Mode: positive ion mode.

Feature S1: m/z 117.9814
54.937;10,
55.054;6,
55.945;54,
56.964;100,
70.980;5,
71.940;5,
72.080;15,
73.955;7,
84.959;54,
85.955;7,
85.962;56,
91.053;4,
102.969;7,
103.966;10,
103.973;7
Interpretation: Likely inorganic or metal-containing ion. Retention time: 17.5 min.

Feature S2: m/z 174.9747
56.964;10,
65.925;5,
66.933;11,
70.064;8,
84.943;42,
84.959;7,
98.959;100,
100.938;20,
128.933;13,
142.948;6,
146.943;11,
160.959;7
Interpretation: Likely inorganic or metal-containing ion. Retention time: 17.5 min.

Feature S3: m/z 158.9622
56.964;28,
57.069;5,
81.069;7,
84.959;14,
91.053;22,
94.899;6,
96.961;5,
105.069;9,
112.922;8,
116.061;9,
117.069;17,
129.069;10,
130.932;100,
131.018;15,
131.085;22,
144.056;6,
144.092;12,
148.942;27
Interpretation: Unknown. Retention time: 17.5 min.

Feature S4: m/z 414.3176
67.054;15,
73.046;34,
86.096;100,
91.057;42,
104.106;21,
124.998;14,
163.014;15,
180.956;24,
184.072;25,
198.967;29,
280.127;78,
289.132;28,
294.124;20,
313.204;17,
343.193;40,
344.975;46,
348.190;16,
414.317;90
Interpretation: Fragments with one fitting formula: 104.106 C5H14NO+, 86.096 C5H12N+, 67.054 C5H7+. Commonly read as 104.106 (choline), though other structures fit. Retention time: 17.5 min.

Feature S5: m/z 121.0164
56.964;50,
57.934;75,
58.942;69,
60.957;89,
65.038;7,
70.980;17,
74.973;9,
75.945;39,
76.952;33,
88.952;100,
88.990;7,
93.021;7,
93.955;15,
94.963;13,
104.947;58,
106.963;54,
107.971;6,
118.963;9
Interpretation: Likely inorganic or metal-containing ion. Retention time: 17.5 min.

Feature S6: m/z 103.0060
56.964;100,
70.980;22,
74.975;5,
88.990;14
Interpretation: Reads as calcium adduct ion (CaC2H7O2+). Retention time: 17.5 min.

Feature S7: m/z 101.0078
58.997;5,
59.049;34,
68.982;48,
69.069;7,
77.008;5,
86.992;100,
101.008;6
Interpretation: Reads as magnesium adduct ion (MgC2H5O3+). Retention time: 17.5 min.

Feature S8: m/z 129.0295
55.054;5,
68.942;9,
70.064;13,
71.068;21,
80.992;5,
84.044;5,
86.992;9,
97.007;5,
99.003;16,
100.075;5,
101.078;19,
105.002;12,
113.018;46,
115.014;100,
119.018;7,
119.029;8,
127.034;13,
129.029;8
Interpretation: Reads as magnesium adduct ion (MgC6H5N2+). Retention time: 17.5 min.

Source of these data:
Organism: Homo sapiens
Mass spectrometer: Orbitrap Fusion Lumos
Group: suite 1 material B
Method: C18 HSS T3, positive mode
Extract: cold ethanol protein precipitation
Material: plasma (NIST RM 8231 suite)
Data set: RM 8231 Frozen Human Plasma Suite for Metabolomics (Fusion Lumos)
